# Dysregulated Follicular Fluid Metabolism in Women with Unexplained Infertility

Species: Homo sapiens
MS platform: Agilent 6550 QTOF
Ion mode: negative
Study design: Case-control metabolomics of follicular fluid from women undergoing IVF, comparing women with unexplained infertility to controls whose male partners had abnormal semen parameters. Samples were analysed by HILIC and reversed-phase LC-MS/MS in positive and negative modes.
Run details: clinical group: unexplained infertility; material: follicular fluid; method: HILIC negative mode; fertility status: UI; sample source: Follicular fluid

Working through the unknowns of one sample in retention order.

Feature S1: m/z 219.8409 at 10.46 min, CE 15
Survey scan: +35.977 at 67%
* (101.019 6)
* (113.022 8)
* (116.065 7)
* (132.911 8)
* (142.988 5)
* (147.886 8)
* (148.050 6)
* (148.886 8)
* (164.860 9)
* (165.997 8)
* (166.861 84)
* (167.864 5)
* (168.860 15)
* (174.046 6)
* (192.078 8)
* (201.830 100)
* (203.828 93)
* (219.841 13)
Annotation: Reads as inorganic or metal-containing ion. Estimated probability 0.80.

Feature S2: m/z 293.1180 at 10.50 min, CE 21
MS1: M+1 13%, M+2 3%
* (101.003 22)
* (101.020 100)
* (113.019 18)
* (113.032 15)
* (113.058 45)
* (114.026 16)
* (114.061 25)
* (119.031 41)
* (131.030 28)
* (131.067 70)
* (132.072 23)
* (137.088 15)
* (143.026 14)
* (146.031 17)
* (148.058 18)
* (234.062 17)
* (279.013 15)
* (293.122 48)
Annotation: Losses from the precursor: C6H10O5 to 131.067.

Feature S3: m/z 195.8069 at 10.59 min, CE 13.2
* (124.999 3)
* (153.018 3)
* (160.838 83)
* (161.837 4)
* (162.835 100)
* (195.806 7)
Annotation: Reads as inorganic or metal-containing ion. Estimated probability 0.80.

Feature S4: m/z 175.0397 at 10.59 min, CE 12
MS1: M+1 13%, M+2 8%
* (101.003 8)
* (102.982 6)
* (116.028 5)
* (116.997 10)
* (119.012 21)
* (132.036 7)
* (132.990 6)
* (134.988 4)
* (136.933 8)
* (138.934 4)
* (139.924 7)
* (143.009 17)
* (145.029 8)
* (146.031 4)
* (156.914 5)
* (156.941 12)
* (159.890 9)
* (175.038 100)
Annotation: Composition C10H7O3-; not identified further. This scan alone may not settle the call.

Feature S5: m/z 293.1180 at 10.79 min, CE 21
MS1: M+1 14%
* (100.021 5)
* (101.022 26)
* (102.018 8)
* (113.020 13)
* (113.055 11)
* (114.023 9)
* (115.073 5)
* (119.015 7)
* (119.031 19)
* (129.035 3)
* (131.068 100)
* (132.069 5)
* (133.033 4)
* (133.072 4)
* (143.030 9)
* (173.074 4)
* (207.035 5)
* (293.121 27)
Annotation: Losses from the precursor: C6H12O6 to 113.055. By mass alone: 102.018 C3H4NO3-.

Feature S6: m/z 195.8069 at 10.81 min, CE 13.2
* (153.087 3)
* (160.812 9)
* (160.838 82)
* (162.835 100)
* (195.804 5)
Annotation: Reads as inorganic or metal-containing ion. Estimated probability 0.80.

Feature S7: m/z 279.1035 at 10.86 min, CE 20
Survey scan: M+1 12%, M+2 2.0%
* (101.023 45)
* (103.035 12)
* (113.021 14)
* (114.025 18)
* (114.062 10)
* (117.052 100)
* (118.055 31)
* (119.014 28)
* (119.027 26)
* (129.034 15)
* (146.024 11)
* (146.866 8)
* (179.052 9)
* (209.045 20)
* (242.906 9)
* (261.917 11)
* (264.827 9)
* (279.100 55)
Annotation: Losses from the precursor: C6H10O5 to 117.052. By mass alone: 101.023 C4H5O3-.

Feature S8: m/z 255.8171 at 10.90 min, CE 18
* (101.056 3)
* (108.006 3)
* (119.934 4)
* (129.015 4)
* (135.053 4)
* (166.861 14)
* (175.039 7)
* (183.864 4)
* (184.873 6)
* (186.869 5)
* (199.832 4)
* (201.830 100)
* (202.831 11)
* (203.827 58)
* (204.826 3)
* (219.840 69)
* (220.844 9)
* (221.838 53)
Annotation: Reads as inorganic or metal-containing ion. Estimated probability 0.80.

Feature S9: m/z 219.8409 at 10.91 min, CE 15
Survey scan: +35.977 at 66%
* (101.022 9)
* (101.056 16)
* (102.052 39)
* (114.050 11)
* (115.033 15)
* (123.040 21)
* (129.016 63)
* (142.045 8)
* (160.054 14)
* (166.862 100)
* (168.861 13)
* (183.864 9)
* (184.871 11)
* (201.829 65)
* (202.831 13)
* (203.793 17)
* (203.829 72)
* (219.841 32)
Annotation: Reads as inorganic or metal-containing ion. This scan alone may not settle the call. Estimated probability 0.78.

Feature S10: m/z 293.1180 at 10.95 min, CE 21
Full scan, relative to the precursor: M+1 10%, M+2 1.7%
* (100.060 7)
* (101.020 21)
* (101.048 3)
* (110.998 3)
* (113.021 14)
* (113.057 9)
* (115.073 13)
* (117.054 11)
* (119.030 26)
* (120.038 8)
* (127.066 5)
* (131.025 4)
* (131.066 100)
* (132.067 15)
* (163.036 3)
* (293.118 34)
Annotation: Losses from the precursor: C6H10O5 to 131.066. By mass alone: 117.054 C5H9O3-.

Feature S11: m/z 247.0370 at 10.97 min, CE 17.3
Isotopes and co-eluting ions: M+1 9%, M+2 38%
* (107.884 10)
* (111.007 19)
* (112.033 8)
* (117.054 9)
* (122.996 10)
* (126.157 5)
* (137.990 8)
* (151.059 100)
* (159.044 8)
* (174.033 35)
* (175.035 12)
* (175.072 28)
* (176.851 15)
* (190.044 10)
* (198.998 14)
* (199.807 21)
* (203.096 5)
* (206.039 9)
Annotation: By mass alone: 117.054 C5H9O3-, 111.007 C5H3O3-.

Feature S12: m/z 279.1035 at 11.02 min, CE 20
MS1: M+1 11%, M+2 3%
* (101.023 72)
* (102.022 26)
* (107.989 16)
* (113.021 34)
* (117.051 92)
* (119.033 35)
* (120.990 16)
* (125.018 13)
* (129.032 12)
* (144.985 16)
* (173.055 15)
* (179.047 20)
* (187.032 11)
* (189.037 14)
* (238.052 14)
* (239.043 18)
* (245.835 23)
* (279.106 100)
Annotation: Losses from the precursor: C6H10O5 to 117.051.

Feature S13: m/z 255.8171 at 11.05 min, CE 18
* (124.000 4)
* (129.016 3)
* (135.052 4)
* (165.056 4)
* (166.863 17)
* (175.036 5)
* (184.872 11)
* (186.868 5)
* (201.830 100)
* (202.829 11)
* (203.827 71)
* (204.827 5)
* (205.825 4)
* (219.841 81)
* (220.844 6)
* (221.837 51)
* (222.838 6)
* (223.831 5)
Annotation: Reads as inorganic or metal-containing ion. Estimated probability 0.80.

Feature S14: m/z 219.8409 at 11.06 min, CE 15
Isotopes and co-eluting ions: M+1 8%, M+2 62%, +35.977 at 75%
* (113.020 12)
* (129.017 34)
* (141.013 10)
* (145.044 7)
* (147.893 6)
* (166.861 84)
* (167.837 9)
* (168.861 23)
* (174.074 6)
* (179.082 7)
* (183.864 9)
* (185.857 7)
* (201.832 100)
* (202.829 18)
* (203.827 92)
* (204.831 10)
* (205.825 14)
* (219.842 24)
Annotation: Reads as inorganic or metal-containing ion. Estimated probability 0.80.

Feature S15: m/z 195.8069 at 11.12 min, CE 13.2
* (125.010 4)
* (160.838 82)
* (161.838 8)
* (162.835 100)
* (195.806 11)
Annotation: Reads as inorganic or metal-containing ion. Estimated probability 0.80.
